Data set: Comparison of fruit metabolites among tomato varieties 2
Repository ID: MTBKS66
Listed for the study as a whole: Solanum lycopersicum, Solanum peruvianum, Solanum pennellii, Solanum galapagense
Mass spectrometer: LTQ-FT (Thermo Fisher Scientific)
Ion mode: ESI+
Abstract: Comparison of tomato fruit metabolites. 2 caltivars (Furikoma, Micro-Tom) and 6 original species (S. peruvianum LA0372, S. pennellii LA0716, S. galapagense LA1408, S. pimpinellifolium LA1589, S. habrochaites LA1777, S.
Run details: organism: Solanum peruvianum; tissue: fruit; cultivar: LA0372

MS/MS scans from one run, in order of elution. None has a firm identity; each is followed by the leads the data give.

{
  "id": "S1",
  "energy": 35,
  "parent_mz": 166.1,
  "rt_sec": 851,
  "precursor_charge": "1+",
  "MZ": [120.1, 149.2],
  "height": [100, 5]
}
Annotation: Tentative composition C9H12NO2+. This scan alone may not settle the call.

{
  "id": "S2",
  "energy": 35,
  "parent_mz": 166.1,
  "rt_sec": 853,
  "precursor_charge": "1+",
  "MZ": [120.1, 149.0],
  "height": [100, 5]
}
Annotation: Tentative composition C9H12NO2+. This scan alone may not settle the call.

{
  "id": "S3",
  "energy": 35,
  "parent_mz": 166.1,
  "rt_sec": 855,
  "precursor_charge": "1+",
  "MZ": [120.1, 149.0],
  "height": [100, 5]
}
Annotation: Tentative composition C9H12NO2+. This scan alone may not settle the call.

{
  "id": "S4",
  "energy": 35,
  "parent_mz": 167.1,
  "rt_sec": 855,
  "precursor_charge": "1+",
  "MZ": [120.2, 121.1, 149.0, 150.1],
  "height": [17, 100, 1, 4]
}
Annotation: Tentative composition C9H12NO2+. What was isolated is the M+1 isotope of that ion.

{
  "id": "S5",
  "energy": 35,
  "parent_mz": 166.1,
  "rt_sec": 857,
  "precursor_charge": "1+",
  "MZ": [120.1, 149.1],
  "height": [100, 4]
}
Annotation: Ion formula C9H12NO2+; adduct and structure open.

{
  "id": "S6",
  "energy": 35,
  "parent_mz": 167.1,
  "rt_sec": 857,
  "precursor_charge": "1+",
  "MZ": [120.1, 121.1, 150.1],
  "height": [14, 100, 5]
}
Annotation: Tentative composition C9H12NO2+. What was isolated is the M+1 isotope of that ion.

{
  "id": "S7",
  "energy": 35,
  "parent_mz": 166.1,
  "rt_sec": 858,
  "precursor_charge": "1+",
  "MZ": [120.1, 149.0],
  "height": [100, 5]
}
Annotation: Tentative composition C9H12NO2+. This scan alone may not settle the call.

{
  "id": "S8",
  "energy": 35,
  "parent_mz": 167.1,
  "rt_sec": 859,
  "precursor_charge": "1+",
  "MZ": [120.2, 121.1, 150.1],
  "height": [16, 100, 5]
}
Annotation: Tentative composition C9H12NO2+. What was isolated is the M+1 isotope of that ion.
